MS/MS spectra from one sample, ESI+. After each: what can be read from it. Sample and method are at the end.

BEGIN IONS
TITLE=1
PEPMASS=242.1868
84.080 27 C5H10N+ loss of C7H14N2O2
85.039 25 C3H5N2O+ loss of C9H19NO
86.095 25
96.045 8 C5H6NO+ loss of C7H18N2O
96.081 9 C6H10N+ loss of C6H14N2O2
112.076 16 C6H10NO+ loss of C6H14N2O
113.071 18 C5H9N2O+ loss of C7H15NO
113.111 8
141.066 9
141.102 90 C7H13N2O+ loss of C5H11NO
142.106 7
152.116 13
152.142 23 C10H18N+ loss of C2H6N2O2
153.103 8
159.077 20
197.164 33 C11H21N2O+ loss of CH3NO
198.122 74 C9H16N3O2+ loss of C3H8
205.098 8
225.161 100
226.115 8
226.164 8
242.186 8 precursor
END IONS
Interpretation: Ion C12H24N3O2+, likely [M+H]+ of C12H23N3O2; structure open. RT = 79 s.
Chance of each structure for C12H23N3O2 [M+H]+: 3-(4-aminobutyl)-6-(2-methylpropyl)piperazine-2,5-dione, CC(C)CC1NC(=O)C(CCCCN)NC1=O (27%); 3-(4-aminobutyl)-6-[(2S)-butan-2-yl]piperazine-2,5-dione, CCC(C)C1NC(=O)C(CCCCN)NC1=O (in silico) (8%); none of these (65%)

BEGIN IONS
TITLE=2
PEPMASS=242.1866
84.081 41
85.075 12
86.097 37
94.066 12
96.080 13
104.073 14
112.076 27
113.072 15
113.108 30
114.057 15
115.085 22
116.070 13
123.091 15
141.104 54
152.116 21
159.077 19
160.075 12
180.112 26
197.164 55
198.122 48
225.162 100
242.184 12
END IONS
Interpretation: Tentative composition C12H24N3O2+. A better scan would help confirm this. RT = 79 s

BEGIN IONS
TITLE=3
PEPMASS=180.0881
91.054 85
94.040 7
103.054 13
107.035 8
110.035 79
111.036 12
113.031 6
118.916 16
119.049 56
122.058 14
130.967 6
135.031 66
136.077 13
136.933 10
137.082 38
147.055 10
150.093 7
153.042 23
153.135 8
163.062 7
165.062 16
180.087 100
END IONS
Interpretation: Tentative composition C7H10N5O+. A better scan would help confirm this. RT = 60 s

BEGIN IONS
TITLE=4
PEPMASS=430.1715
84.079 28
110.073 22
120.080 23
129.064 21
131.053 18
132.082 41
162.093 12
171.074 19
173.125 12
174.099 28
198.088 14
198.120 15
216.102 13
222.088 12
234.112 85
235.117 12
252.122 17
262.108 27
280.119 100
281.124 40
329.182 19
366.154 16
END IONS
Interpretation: Ion formula C19H28NO10+; adduct and structure open. A better scan would help confirm this. RT = 76 s

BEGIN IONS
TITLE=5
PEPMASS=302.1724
86.059 28 C4H8NO+
86.095 16 C5H12N+
97.055 7
98.061 12
110.074 16
118.087 8
124.006 7
146.082 7
158.023 11
159.075 19
168.001 9
170.079 20
189.089 100 C10H11N3O+•
190.086 9 C11H12NO2+ loss of C2H12N2O3
190.134 7
192.104 7
196.102 7
201.123 16 C9H17N2O3+ loss of C4H7NO2
206.052 7
231.128 7
257.038 10
273.173 7
END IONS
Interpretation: Ion C13H24N3O5+, likely [M+H]+ of C13H23N3O5; structure open. A better scan would help confirm this. RT = 61 s

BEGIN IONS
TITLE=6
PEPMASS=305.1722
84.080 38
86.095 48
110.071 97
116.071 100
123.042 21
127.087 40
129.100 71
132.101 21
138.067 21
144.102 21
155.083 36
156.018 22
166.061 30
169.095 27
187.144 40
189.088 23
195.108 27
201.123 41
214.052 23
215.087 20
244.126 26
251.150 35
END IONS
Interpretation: Fragments with one fitting formula: 144.102 C7H14NO2+, 110.071 C5H8N3+, 84.080 C5H10N+. Often a marker: 110.071 (histidine immonium), 84.080 (lysine or pipecolate immonium); isomers are possible. RT = 74 s

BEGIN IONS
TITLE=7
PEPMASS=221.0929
77.039 9 C6H5+ loss of C5H8N2O3
107.048 74
115.052 12
116.060 9
119.049 13 C8H7O+ loss of C3H6N2O2
120.077 12
127.085 9
130.064 66 C9H8N+ loss of C2H5NO3
132.044 100 C8H6NO+ loss of C3H7NO2
132.081 47 C9H10N+ loss of C2H3NO3
134.094 9
136.074 20
136.929 18
147.043 18 C9H7O2+ loss of C2H6N2O
155.069 10
157.076 43 C10H9N2+ loss of CH2O2 + H2O
158.061 77
160.069 8
160.911 12
171.130 9
175.091 19
176.084 10
END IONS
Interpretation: Ion formula C11H13N2O3+; adduct and structure open. A better scan would help confirm this. RT = 77 s.
Chance of each structure: 2-hydroxy-tryptophan, NC(Cc1c(O)[nH]c2ccccc12)C(=O)O as [M+H]+ (18%); Oxindolylalanine, NC(CC1C(=O)Nc2ccccc21)C(=O)O as [M+H]+ (4%); Indole-3-pyrubate, O=C(O)C(=O)Cc1c[nH]c2ccccc12 as [M+NH4]+ (4%); none of these (74%)

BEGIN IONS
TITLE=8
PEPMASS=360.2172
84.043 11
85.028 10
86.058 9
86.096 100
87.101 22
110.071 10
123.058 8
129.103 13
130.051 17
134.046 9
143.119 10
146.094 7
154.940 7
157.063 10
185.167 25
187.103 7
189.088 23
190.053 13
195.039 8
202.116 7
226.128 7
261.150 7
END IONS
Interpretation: Tentative composition C21H30NO4+. RT = 98 s

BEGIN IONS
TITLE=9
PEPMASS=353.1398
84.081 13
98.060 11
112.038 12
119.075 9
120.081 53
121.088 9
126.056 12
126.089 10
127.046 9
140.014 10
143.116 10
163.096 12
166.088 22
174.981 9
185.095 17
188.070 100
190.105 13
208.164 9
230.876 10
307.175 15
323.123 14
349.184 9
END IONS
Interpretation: Fragments with one fitting formula: 120.081 C8H10N+, 98.060 C5H8NO+, 84.081 C5H10N+. Often a marker: 120.081 (phenylalanine immonium); isomers are possible. RT = 69 s

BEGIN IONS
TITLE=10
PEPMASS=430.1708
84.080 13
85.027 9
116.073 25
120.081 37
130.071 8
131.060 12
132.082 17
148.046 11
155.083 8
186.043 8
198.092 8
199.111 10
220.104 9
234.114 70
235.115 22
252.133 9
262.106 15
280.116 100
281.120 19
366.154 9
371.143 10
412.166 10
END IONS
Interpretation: Ion formula C19H28NO10+; adduct and structure open. A better scan would help confirm this. RT = 76 s

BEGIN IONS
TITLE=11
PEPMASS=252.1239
81.045 9
82.052 14
86.095 31
91.054 33 C7H7+ loss of C6H11NO4
105.070 13 C8H9+ loss of C5H9NO4
109.026 9
110.071 90
117.056 13 C8H7N+•
120.078 17
121.064 34 C8H9O+ loss of C5H9NO3
132.081 100 C9H10N+ loss of C4H8O4
133.085 11
136.931 13
166.055 8
167.065 9
170.028 10
175.081 11
178.134 21 C12H18O+•
179.134 12
195.114 27
230.000 8
235.080 9
END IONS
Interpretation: Tentative composition C13H18NO4+. RT = 80 s

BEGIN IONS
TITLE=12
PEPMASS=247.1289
80.049 7 C5H6N+ loss of C5H13NO5
85.088 5
86.096 100 C5H12N+ loss of C5H7NO5
87.100 15
88.993 12
90.045 5
107.087 5
110.070 8
110.098 7
116.075 6
119.002 5
126.041 5
128.048 7
130.070 7
130.087 5
132.103 21 C6H14NO2+ loss of C4H5NO3
140.047 5
143.003 8
154.019 5
155.119 7
156.004 7
179.022 6
END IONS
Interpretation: Ion C10H19N2O5+, likely [M+H]+ of C10H18N2O5; structure open. Class: Carboxylic acids and derivatives. A better scan would help confirm this. RT = 97 s.
Chance of each structure for C10H18N2O5 [M+H]+: aspartylleucine, CC(C)CC(NC(=O)C(N)CC(=O)O)C(=O)O (6%); Asp-Ile, CCC(C)C(NC(=O)C(N)CC(=O)O)C(=O)O (3%); Leu-Asp, CC(C)CC(N)C(=O)NC(CC(=O)O)C(=O)O (3%); none of these (88%)

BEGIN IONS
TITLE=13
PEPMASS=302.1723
84.081 19 C5H10N+
86.059 42
86.096 14 C5H12N+
100.018 4
110.067 7
114.052 8
116.068 10
118.087 6
125.084 5
130.082 5
136.074 5
138.094 5
139.099 5
155.083 10
159.076 5 C6H11N2O3+ loss of C7H13NO2
174.023 5
183.023 6
189.086 100 C7H13N2O4+ loss of C6H11NO
190.090 11
198.168 5
200.160 7
274.097 4
END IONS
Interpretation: Ion C13H24N3O5+, likely [M+H]+ of C13H23N3O5; structure open. A better scan would help confirm this. RT = 63 s

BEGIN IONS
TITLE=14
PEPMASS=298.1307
87.032 31
91.054 23 C7H7+
105.070 27 C8H9+ loss of C6H11NO6
119.073 22 C8H9N+•
120.080 68 C8H10N+ loss of C6H10O6
130.065 21 C9H8N+ loss of C5H12O6
131.055 31
132.080 53 C9H10N+ loss of C5H10O6
144.080 28 C10H10N+ loss of C4H10O6
152.057 26
156.081 22 C11H10N+ loss of C3H10O6
160.075 12 C10H10NO+ loss of C4H10O5
174.091 12 C11H12NO+ loss of C3H8O5
176.107 20 C11H14NO+ loss of C3H6O5
186.094 18
204.105 24
216.102 19 C13H14NO2+ loss of CH6O4
234.114 100
235.115 16
250.108 73
262.107 21 C14H16NO4+ loss of 2 H2O
280.121 25
END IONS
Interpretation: Ion C14H20NO6+, likely [M+H]+ of C14H19NO6; structure open. RT = 78 s.
Chance of each structure for C14H19NO6 [M+H]+: O=C(O)C(Cc1ccccc1)NCC(=O)C(O)C(O)CO (22%); O=C(O)C(Cc1ccccc1)NCC1(O)OCC(O)C1O (10%); O=CC(NC(Cc1ccccc1)C(=O)O)C(O)C(O)CO (in silico) (3%); none of these (65%)

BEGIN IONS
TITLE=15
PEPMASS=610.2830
120.014 10
127.088 72
155.082 16 C7H11N2O2+
156.085 10
173.121 10
189.088 56 C8H9N6+
261.050 10
265.121 9 C18H17O2+
268.128 16 C12H18N3O4+
286.138 100
297.157 9
309.133 12
325.145 13
326.146 11 C13H20N5O5+
344.174 14
422.200 23
447.112 12
456.208 41 C19H30N5O8+ loss of C7H10N2O2
463.213 9 C17H31N6O9+ loss of C9H9NO
553.254 13
592.274 19
610.284 51 precursor
END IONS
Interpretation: Tentative composition C26H40N7O10+. RT = 72 s.
Chance of each structure for C26H39N7O10 [M+H]+: NCC(=O)N1CCCC1C(=O)N1CC(O)CC1C(=O)NCC(=O)N1CCCC1C(=O)N1CC(O)CC1C(=O)NCC(=O)O (39%); none of these (61%)

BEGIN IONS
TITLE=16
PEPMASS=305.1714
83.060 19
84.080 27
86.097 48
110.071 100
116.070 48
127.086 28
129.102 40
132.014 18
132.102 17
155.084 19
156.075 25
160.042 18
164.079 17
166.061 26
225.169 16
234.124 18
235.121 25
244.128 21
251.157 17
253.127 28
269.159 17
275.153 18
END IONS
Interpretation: Fragments with one fitting formula: 116.070 C5H10NO2+, 110.071 C5H8N3+, 84.080 C5H10N+, 83.060 C4H7N2+. Often a marker: 110.071 (histidine immonium), 84.080 (lysine or pipecolate immonium); isomers are possible. RT = 78 s

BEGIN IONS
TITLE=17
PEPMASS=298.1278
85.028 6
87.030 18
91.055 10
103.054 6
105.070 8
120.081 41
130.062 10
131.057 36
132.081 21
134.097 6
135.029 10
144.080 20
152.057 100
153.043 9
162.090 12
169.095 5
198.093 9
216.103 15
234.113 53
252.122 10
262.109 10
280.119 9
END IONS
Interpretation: Tentative composition C14H20NO6+. A better scan would help confirm this. RT = 76 s

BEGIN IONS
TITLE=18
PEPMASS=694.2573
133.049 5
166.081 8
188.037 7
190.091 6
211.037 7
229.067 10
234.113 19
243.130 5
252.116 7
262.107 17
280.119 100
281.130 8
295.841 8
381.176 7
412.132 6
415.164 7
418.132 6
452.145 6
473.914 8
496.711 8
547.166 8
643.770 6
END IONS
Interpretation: Tentative composition C29H44NO18+. A better scan would help confirm this. RT = 86 s

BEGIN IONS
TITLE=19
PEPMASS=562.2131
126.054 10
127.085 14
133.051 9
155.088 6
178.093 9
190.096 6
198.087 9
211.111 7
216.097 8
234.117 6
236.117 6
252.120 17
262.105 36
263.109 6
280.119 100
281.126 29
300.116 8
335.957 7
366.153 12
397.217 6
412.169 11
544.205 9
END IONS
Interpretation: Tentative composition C24H36NO14+. A better scan would help confirm this. RT = 78 s

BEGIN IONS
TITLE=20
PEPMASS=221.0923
80.049 9 C5H6N+ loss of C6H7NO3
84.080 28 C5H10N+ loss of C6H3NO3
86.096 11
91.052 14
103.055 14 C8H7+ loss of C3H6N2O3
105.072 23
107.050 73 C7H7O+ loss of C4H6N2O2
108.048 10
130.065 75 C9H8N+ loss of C2H5NO3
131.068 34
132.045 100
132.081 65 C9H10N+ loss of C2H3NO3
136.927 16
147.111 9
157.076 42 C10H9N2+ loss of CH2O2 + H2O
158.037 11
158.060 79 C10H8NO+ loss of CH5NO2
159.067 14 C10H9NO+•
175.087 33
176.223 9
193.026 10
205.096 13
END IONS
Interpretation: Ion formula C11H13N2O3+; adduct and structure open. A better scan would help confirm this. RT = 78 s.
Chance of each structure for C11H12N2O3 [M+H]+: 2-hydroxy-tryptophan, NC(Cc1c(O)[nH]c2ccccc12)C(=O)O (14%); Oxindolylalanine, NC(CC1C(=O)Nc2ccccc21)C(=O)O (5%); none of these (81%)

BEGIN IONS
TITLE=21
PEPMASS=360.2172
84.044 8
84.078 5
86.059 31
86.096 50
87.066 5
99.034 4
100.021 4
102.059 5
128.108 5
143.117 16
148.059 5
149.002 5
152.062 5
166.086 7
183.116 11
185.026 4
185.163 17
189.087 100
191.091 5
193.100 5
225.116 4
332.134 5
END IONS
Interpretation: Tentative composition C21H30NO4+. Some main peaks are unassigned, so the spectrum may be mixed. RT = 96 s

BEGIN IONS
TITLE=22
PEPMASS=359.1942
84.079 11
86.059 66
86.097 32 C5H12N+
87.061 10
87.100 11
98.095 16 C6H12N+
116.071 14
142.111 11
143.118 37 C7H15N2O+
144.080 9 C10H10N+
164.109 9
169.099 15
171.078 12 C10H9N3+•
182.086 10
189.087 100 C7H13N2O4+ loss of C8H14N2O2
190.095 9
197.127 10 C10H17N2O2+ loss of C5H10N2O4
211.110 13 C13H13N3+•
225.995 11
256.130 22
275.000 9
357.221 9
END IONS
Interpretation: Tentative composition C15H27N4O6+. A better scan would help confirm this. RT = 77 s.
Chance of each structure for C15H26N4O6 [M+H]+: CCC(C)C(NC(=O)CNC(=O)CNC(=O)C(C)NC(C)=O)C(=O)O (in silico) (8%); COC(=O)C(C)NC(=O)C(C)NC(=O)C(C)NC(=O)C(C)NC(C)=O (3%); none of these (89%)

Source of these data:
Sample origin: Clostridium cadaveris
Acquired on: maXis
Extract: methanol
Material: bacterial culture
Time: 72 h anaerobic incubation
Strain: Clostridium cadaveris CC88A
Medium: fecal culture medium with bile salts
Method: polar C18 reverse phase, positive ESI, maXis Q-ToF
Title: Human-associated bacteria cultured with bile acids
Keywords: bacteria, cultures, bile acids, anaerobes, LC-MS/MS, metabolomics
